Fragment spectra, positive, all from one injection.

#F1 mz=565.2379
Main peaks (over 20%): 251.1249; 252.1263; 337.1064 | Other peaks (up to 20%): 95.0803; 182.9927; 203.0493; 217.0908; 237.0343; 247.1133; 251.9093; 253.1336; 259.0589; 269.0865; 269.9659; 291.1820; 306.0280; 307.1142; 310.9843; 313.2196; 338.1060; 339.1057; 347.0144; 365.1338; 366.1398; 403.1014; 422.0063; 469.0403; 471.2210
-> Best ion formula, uncertain: C30H38NaO9+. Eluted at 178 s.
Peaks:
- 365.1338 C20H22NaO5+
- 337.1064 C20H17O5+
- 307.1142 C14H20NaO6+
- 259.0589 C14H11O5+
- 251.1249 C12H20NaO4+
- 247.1133 C9H20NaO6+

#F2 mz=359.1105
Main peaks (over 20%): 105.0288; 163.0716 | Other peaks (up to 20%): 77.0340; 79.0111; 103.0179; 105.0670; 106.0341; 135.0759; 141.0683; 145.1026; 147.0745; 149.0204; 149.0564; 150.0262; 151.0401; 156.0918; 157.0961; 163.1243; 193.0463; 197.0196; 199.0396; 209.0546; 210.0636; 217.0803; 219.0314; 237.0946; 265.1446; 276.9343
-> Likely formula C19H18O7 ([M+H]+, ion C19H19O7+). Much of the strong signal is not assigned to this ion. Eluted at 331 s.

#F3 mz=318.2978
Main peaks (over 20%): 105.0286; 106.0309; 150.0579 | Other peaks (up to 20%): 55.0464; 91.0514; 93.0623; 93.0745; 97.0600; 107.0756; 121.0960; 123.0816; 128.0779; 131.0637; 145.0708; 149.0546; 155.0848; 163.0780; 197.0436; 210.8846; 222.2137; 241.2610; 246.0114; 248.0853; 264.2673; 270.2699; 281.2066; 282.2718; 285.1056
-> Unknown. Eluted at 373 s.

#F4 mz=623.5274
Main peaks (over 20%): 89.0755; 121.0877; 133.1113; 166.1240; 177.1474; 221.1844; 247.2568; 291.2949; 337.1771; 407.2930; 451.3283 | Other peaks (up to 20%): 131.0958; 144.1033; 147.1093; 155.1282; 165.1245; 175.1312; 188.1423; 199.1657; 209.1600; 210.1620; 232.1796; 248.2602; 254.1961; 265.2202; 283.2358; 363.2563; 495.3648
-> Small ions: 155.1282 C7H15N4+. Eluted at 407 s.

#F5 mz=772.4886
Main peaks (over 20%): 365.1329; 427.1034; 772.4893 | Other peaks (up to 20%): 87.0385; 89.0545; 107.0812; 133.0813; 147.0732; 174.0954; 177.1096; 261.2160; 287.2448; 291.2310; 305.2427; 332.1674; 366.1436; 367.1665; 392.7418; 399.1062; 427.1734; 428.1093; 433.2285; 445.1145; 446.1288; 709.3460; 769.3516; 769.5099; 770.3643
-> Small ions: 107.0812 C3H11N2O2+. Eluted at 432 s.

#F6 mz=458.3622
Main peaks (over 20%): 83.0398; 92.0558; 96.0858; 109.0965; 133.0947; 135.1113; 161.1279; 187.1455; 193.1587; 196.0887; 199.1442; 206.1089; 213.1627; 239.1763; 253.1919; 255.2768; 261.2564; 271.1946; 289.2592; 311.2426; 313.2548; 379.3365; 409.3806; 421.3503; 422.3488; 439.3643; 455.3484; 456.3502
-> Best ion formula, uncertain: C29H48NO3+. Eluted at 507 s.

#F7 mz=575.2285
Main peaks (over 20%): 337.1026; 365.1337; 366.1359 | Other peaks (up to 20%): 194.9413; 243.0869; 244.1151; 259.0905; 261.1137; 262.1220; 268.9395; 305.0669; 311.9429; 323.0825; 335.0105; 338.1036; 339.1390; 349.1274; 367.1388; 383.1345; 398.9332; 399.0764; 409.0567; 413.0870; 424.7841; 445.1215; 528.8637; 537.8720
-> Unknown. Eluted at 822 s.

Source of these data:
Organism or sample type: Homo sapiens
Mass spectrometer: maXis
Study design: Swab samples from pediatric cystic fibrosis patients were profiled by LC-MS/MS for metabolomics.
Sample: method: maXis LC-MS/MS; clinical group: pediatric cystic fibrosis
Dataset: Pediatric CF samples
Keywords: Cystic fibrosis, pediatric
Repository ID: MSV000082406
